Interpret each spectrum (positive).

{"SpectrumId": "S1", "PrecursorMz": 346.2225, "PrecursorCharge": "1+", "mz_array": [60.082, 74.097, 85.102, 88.113, 97.065, 99.045, 101.060, 102.128, 113.060], "intensity_array": [26, 65, 9, 19, 8, 7, 4, 100, 8], "label": ["", "", "C6H13+", "", "C6H9O+", "C5H7O2+", "C5H9O2+", "", "C6H9O2+"]}
Annotation: Tentative composition C17H32NO6+. (p = 0.89). Retention time: 1.1 min. Collision energy 30.

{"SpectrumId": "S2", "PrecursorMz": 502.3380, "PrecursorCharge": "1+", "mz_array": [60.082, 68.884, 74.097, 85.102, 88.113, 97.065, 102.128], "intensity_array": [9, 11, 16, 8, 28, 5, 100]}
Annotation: Candidate ion formulas, none certain: C26H48NO8+ 0.78. If C26H48NO8+: peaks explained: 102.128 C6H16N+, 97.065 C6H9O+, 88.113 C5H14N+, 85.102 C6H13+, 74.097 C4H12N+, 60.082 C3H10N+. Retention time: 1.1 min. Collision energy 30.

{"SpectrumId": "S3", "PrecursorMz": 288.1806, "PrecursorCharge": "1+", "mz_array": [60.082, 74.097, 85.102, 88.113, 90.977, 97.065, 99.045, 102.128, 113.060, 123.081], "intensity_array": [22, 27, 9, 22, 7, 11, 12, 100, 10, 8], "label": ["", "", "C6H13+", "", "", "C6H9O+", "C5H7O2+", "", "C6H9O2+", "C8H11O+"]}
Annotation: Tentative composition C14H26NO5+. (p = 0.85) The spectrum may be mixed. Retention time: 1.1 min. Collision energy 30.

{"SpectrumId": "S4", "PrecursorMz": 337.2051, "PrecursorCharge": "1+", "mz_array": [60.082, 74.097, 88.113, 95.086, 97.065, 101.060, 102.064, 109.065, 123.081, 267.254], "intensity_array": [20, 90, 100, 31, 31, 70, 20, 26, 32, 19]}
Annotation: Low-mass fragments fit 123.081 C8H11O+, 109.065 C7H9O+, 101.060 C5H9O2+, 97.065 C6H9O+, 95.086 C7H11+, 88.113 C5H14N+, 74.097 C4H12N+, 60.082 C3H10N+. Retention time: 1.1 min. Collision energy 30.

{"SpectrumId": "S5", "PrecursorMz": 350.2537, "PrecursorCharge": "1+", "mz_array": [60.082, 74.097, 85.102, 88.113, 97.065, 99.045, 101.060, 102.128, 113.060], "intensity_array": [11, 14, 10, 13, 6, 5, 5, 100, 4], "label": ["", "", "C6H13+", "", "C6H9O+", "C5H7O2+", "C5H9O2+", "", "C6H9O2+"]}
Annotation: Tentative composition C17H36NO6+. (p = 0.73) The spectrum may be mixed. Retention time: 1.2 min. Collision energy 30.

{"SpectrumId": "S6", "PrecursorMz": 338.1810, "PrecursorCharge": "1+", "mz_array": [57.034, 60.082, 68.955, 73.066, 74.097, 88.113, 97.065, 99.045, 101.060, 102.128], "intensity_array": [21, 94, 100, 23, 76, 47, 52, 44, 67, 62], "label": ["C3H5O+", "", "", "C4H9O+", "", "", "C6H9O+", "C5H7O2+", "C5H9O2+", ""]}
Annotation: Tentative composition C14H28NO8+. (p = 0.63). Retention time: 1.5 min. Collision energy 30.

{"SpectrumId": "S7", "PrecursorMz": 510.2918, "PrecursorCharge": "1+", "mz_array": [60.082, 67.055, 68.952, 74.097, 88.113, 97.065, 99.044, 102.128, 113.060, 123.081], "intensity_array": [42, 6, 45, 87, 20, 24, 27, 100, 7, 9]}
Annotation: Low-mass fragments fit 123.081 C8H11O+, 113.060 C6H9O2+, 102.128 C6H16N+, 99.044 C5H7O2+, 97.065 C6H9O+, 88.113 C5H14N+, 74.097 C4H12N+, 60.082 C3H10N+. Retention time: 1.5 min. Collision energy 30.

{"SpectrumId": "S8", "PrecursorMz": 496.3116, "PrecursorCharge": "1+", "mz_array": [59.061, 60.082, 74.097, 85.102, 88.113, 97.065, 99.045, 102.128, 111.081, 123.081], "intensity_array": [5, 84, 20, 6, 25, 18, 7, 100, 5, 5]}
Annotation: Candidate ion formulas, none certain: C23H46NO10+ 0.79. If C23H46NO10+: main product ions: 123.081 C8H11O+, 111.081 C7H11O+, 99.045 C5H7O2+, 97.065 C6H9O+, 85.102 C6H13+. Retention time: 1.5 min. Collision energy 30.

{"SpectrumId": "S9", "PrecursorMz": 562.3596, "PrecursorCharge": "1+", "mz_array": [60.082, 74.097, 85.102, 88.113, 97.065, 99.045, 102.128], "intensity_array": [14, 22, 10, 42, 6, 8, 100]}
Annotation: Candidate ion formulas, none certain: C28H52NO10+ 0.83. If C28H52NO10+: fragments: 99.045 C5H7O2+, 97.065 C6H9O+, 85.102 C6H13+. Retention time: 1.6 min. Collision energy 30.

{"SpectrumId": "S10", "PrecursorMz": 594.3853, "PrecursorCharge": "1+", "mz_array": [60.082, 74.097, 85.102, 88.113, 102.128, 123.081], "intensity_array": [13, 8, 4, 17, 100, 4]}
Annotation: Candidate ion formulas, none certain: C29H56NO11+ 0.72. If C29H56NO11+: main product ions: 123.081 C8H11O+, 85.102 C6H13+. Retention time: 1.6 min. Collision energy 30.

{"SpectrumId": "S11", "PrecursorMz": 348.2381, "PrecursorCharge": "1+", "mz_array": [60.082, 69.022, 74.097, 88.113, 97.065, 99.045, 101.060, 102.128, 113.060, 169.086], "intensity_array": [100, 10, 45, 92, 13, 12, 9, 86, 15, 17], "label": ["", "", "", "", "C6H9O+", "C5H7O2+", "C5H9O2+", "", "C6H9O2+", "C9H13O3+"]}
Annotation: Tentative composition C17H34NO6+. (p = 0.85). Retention time: 1.6 min. Collision energy 30.

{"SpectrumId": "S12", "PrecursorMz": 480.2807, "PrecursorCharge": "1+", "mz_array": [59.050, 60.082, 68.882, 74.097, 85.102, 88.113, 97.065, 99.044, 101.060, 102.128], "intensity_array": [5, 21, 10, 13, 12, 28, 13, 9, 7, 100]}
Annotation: Candidate ion formulas, none certain: C22H42NO10+ 0.81. If C22H42NO10+: main product ions: 101.060 C5H9O2+, 99.044 C5H7O2+, 97.065 C6H9O+, 85.102 C6H13+, 59.050 C3H7O+. Retention time: 1.6 min. Collision energy 30.

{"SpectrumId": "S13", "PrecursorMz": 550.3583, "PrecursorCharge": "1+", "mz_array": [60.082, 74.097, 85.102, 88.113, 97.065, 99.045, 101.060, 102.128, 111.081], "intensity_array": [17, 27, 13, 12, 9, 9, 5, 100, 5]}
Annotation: Candidate ion formulas, none certain: C27H52NO10+ 0.69. If C27H52NO10+: fragment formulas: 111.081 C7H11O+, 101.060 C5H9O2+, 99.045 C5H7O2+, 97.065 C6H9O+, 85.102 C6H13+. Retention time: 1.6 min. Collision energy 30.

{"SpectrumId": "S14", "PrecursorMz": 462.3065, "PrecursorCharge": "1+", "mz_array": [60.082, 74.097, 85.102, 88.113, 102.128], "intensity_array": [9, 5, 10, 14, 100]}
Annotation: Low-mass fragments fit 102.128 C6H16N+, 88.113 C5H14N+, 85.102 C6H13+, 74.097 C4H12N+, 60.082 C3H10N+. Candidate ion formulas, none certain: C23H44NO8+ 0.86. Retention time: 1.7 min. Collision energy 30.

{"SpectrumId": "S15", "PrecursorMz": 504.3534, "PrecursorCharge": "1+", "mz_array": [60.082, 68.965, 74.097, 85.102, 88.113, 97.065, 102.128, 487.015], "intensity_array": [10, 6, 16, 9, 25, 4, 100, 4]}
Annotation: Candidate ion formulas, none certain: C26H50NO8+ 0.89. If C26H50NO8+: fragments: 102.128 C6H16N+, 97.065 C6H9O+, 88.113 C5H14N+, 85.102 C6H13+, 74.097 C4H12N+, 60.082 C3H10N+. The spectrum may be mixed. Retention time: 1.7 min. Collision energy 30.

{"SpectrumId": "S16", "PrecursorMz": 278.1601, "PrecursorCharge": "1+", "mz_array": [58.066, 86.097, 97.065, 115.076, 123.117, 125.060, 128.144, 171.126, 216.123, 258.170], "intensity_array": [32, 36, 67, 100, 32, 25, 24, 51, 25, 27], "label": ["", "", "C6H9O+", "C6H11O2+", "C9H15+", "C7H9O2+", "", "", "C10H18NO4+ loss of C2H6O2", ""]}
Annotation: Tentative composition C12H24NO6+. A better scan would help confirm this. (p = 0.78). Retention time: 1.8 min. Collision energy 30.

{"SpectrumId": "S17", "PrecursorMz": 327.1415, "PrecursorCharge": "1+", "mz_array": [89.060, 98.985, 121.063, 123.042, 133.086, 137.057, 174.992, 197.079], "intensity_array": [100, 70, 17, 17, 35, 24, 7, 13], "label": ["C4H9O2+", "", "C6H10NaO+", "C5H8NaO2+", "C6H13O3+", "C6H10NaO2+", "", "C8H14NaO4+"]}
Annotation: Tentative composition C14H24NaO7+. This ion alone may not settle the call. (p = 0.72). Retention time: 1.8 min. Collision energy 30.

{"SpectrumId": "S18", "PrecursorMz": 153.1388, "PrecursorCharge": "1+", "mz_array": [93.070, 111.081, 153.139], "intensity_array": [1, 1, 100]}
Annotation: Tentative composition C9H17N2+. Retention time: 1.8 min. Collision energy 30.

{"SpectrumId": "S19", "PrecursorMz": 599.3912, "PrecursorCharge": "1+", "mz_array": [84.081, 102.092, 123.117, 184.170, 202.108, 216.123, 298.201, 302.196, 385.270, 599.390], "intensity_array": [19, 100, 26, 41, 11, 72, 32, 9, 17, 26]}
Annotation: Low-mass fragments fit 123.117 C9H15+, 102.092 C5H12NO+, 84.081 C5H10N+. Possible markers: 84.081 (lysine or pipecolate immonium). Candidate ion formulas, none certain: C31H55N2O9+ 0.43. Retention time: 1.9 min. Collision energy 30.

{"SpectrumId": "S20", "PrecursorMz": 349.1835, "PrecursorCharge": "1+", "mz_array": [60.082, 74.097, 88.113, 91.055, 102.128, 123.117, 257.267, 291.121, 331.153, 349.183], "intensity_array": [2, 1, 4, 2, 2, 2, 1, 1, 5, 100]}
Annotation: Tentative composition C14H30NaO8+. This ion alone may not settle the call. Retention time: 1.9 min. Collision energy 30.

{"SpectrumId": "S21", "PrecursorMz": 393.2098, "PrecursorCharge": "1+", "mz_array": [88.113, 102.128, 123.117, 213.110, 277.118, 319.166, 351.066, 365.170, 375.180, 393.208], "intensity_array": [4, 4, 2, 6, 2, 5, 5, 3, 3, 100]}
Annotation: Tentative composition C16H34NaO9+. A better scan would help confirm this. Retention time: 1.9 min. Collision energy 30.

{"SpectrumId": "S22", "PrecursorMz": 415.2020, "PrecursorCharge": "1+", "mz_array": [87.044, 89.059, 102.127, 133.085, 387.170, 415.202], "intensity_array": [1, 2, 1, 1, 14, 100], "label": ["C4H7O2+", "", "C6H16N+", "", "C24H23N2O3+ loss of C2H4", "C26H27N2O3+ precursor"]}
Annotation: Tentatively tetramethylrhodamine ethyl ester(1+), CCOC(=O)c1ccccc1-c1c2ccc(=[N+](C)C)cc-2oc2cc(N(C)C)ccc12 (C26H27N2O3, [M]+). (p = 0.67). Retention time: 1.9 min. Collision energy 30.
Candidates for C26H27N2O3 [M]+, with the chance of each: tetramethylrhodamine ethyl ester(1+), CCOC(=O)c1ccccc1-c1c2ccc(=[N+](C)C)cc-2oc2cc(N(C)C)ccc12: 67% | none of these: 33%

{"SpectrumId": "S23", "PrecursorMz": 430.2437, "PrecursorCharge": "1+", "mz_array": [81.071, 88.113, 102.128, 115.039, 123.117, 159.065, 176.092, 216.123, 430.244], "intensity_array": [5, 6, 14, 6, 29, 10, 6, 100, 6], "label": ["C6H9+", "C5H14N+", "C6H16N+", "C5H7O3+", "C9H15+", "C7H11O4+", "C7H14NO4+", "C10H18NO4+", "C21H36NO8+ precursor"]}
Annotation: [M+H]+ of C21H35NO8, probably COC(=O)CCC(=O)OCCN1C(C)(C)CC(OC(=O)CCC(=O)OC)CC1(C)C. (p = 0.76). Retention time: 2.0 min. Collision energy 30.
Candidates for C21H35NO8 [M+H]+, with the chance of each: COC(=O)CCC(=O)OCCN1C(C)(C)CC(OC(=O)CCC(=O)OC)CC1(C)C: 76% | none of these: 24%

{"SpectrumId": "S24", "PrecursorMz": 262.1650, "PrecursorCharge": "1+", "mz_array": [99.081, 101.060, 113.060, 127.076, 139.075, 167.070, 167.107, 169.086, 188.007, 209.154], "intensity_array": [45, 34, 30, 44, 44, 100, 26, 79, 44, 24], "label": ["C6H11O+", "C5H9O2+", "C6H9O2+", "C7H11O2+", "C8H11O2+", "C9H11O3+ loss of C3H13NO2", "C10H15O2+ loss of C2H9NO3", "C9H13O3+ loss of C3H11NO2", "", ""]}
Annotation: Tentative composition C12H24NO5+. (p = 0.54). Retention time: 2.0 min. Collision energy 30.

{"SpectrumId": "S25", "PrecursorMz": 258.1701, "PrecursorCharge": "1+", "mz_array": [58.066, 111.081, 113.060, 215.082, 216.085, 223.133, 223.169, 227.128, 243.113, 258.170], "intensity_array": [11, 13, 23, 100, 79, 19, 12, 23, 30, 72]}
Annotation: The ion is C13H24NO4+. A better scan would help confirm this. The spectrum may be mixed. Retention time: 2.0 min. Collision energy 30.

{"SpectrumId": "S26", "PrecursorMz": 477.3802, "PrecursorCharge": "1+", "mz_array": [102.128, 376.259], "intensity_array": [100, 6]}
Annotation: Candidate ion formulas, none certain: C27H49N4O3+ 0.72. The first would be C27H48N4O3 as [M+H]+. If C27H49N4O3+: peaks explained: 376.259 C21H34N3O3+, 102.128 C6H16N+. Retention time: 2.0 min. Collision energy 30.

{"SpectrumId": "S27", "PrecursorMz": 204.1596, "PrecursorCharge": "1+", "mz_array": [109.065, 109.102, 123.081, 141.091, 144.102, 148.097, 169.086, 176.071, 187.097, 204.159], "intensity_array": [85, 12, 25, 21, 14, 14, 100, 20, 22, 62], "label": ["C7H9O+ loss of C3H13NO2", "C8H13+ loss of C2H9NO3", "C8H11O+ loss of C2H11NO2", "C8H13O2+ loss of C2H9NO", "", "", "", "", "", "C10H22NO3+ precursor"]}
Annotation: The ion is C10H22NO3+. (p = 1.00) The spectrum may be mixed. Retention time: 2.1 min. Collision energy 30.

{"SpectrumId": "S28", "PrecursorMz": 360.2382, "PrecursorCharge": "1+", "mz_array": [60.082, 74.097, 85.102, 88.113, 97.065, 102.128, 115.087, 123.117, 127.112, 317.189], "intensity_array": [40, 35, 9, 76, 7, 100, 6, 7, 9, 11], "label": ["C3H10N+", "C4H12N+", "C6H13+", "C5H14N+", "C6H9O+", "C6H16N+", "", "C9H15+", "C8H15O+", ""]}
Annotation: Tentative composition C18H34NO6+. The call may need more than this one scan. (p = 0.78) The spectrum may be mixed. Retention time: 2.1 min. Collision energy 30.

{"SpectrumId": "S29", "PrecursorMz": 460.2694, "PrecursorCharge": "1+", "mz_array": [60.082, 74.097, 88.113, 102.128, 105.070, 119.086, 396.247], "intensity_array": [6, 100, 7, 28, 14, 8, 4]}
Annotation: Candidate ion formulas, none certain: C26H38NO6+ 0.88. If C26H38NO6+: main product ions: 119.086 C9H11+, 105.070 C8H9+, 102.128 C6H16N+, 88.113 C5H14N+, 74.097 C4H12N+, 60.082 C3H10N+. Retention time: 2.1 min. Collision energy 30.

{"SpectrumId": "S30", "PrecursorMz": 260.2221, "PrecursorCharge": "1+", "mz_array": [83.086, 93.070, 107.086, 109.102, 111.081, 113.060, 149.133, 151.112, 186.055, 207.174], "intensity_array": [19, 17, 22, 17, 27, 16, 16, 17, 100, 24], "label": ["C6H11+", "C7H9+", "C8H11+", "C8H13+", "C7H11O+", "C6H9O2+", "C11H17+", "", "", "C14H23O+ loss of 2 H2O + NH3"]}
Annotation: Ion C14H30NO3+, likely [M+NH4]+ of C14H26O3; structure open. (p = 0.80). Retention time: 2.2 min. Collision energy 30.

{"SpectrumId": "S31", "PrecursorMz": 302.2691, "PrecursorCharge": "1+", "mz_array": [60.082, 74.097, 83.050, 88.113, 99.045, 102.128, 123.117, 189.091, 225.112, 267.196], "intensity_array": [100, 27, 13, 12, 9, 26, 22, 12, 37, 13], "label": ["C3H10N+", "C4H12N+", "C5H7O+", "C5H14N+", "C5H7O2+", "C6H16N+", "C9H15+", "", "", ""]}
Annotation: Tentative composition C17H36NO3+. (p = 0.55) The spectrum may be mixed. Retention time: 2.2 min. Collision energy 30.

{"SpectrumId": "S32", "PrecursorMz": 278.1753, "PrecursorCharge": "1+", "mz_array": [57.071, 97.065, 115.076, 130.159, 148.039, 149.023, 204.102, 260.165], "intensity_array": [6, 10, 13, 48, 7, 100, 34, 25], "label": ["C4H9+", "C6H9O+", "C6H11O2+", "C8H20N+", "C8H6NO2+", "C8H5O3+", "C12H14NO2+ loss of C4H10O", "C16H22NO2+ loss of H2O"]}
Annotation: Tentatively 2-(dibutylcarbamoyl)benzoic acid, CCCCN(CCCC)C(=O)c1ccccc1C(=O)O (C16H23NO3, [M+H]+). Class: Benzene and substituted derivatives. (p = 0.61). Retention time: 2.2 min. Collision energy 30.
Candidates for C16H23NO3 [M+H]+, with the chance of each: 2-(dibutylcarbamoyl)benzoic acid, CCCCN(CCCC)C(=O)c1ccccc1C(=O)O: 61% | none of these: 39%

{"SpectrumId": "S33", "PrecursorMz": 358.2590, "PrecursorCharge": "1+", "mz_array": [60.082, 74.097, 88.113, 100.113, 102.128, 123.081, 228.050, 256.082, 291.196, 302.186], "intensity_array": [34, 56, 37, 10, 100, 8, 16, 8, 12, 15], "label": ["C3H10N+", "C4H12N+", "C5H14N+", "C6H14N+", "C6H16N+", "C8H11O+", "", "", "C18H27O3+ loss of CH9NO2", ""]}
Annotation: Tentative composition C19H36NO5+. (p = 0.79). Retention time: 2.2 min. Collision energy 30.

{"SpectrumId": "S34", "PrecursorMz": 302.1962, "PrecursorCharge": "1+", "mz_array": [60.082, 74.097, 83.050, 88.113, 99.045, 102.128, 123.117, 189.091, 225.112, 267.196], "intensity_array": [100, 32, 16, 18, 12, 38, 32, 21, 59, 14], "label": ["", "", "C5H7O+", "", "C5H7O2+", "", "C9H15+", "C12H13O2+", "C12H17O4+ loss of C3H11NO", ""]}
Annotation: Tentative composition C15H28NO5+. (p = 0.70) The spectrum may be mixed. Retention time: 2.2 min. Collision energy 30.

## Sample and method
Sample origin: Homo sapiens
Instrument: Thermo Q Exactive Orbitrap
Strain: MiaPaCa-2
Extract: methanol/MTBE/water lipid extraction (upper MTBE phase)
Material: pancreatic cancer cells
This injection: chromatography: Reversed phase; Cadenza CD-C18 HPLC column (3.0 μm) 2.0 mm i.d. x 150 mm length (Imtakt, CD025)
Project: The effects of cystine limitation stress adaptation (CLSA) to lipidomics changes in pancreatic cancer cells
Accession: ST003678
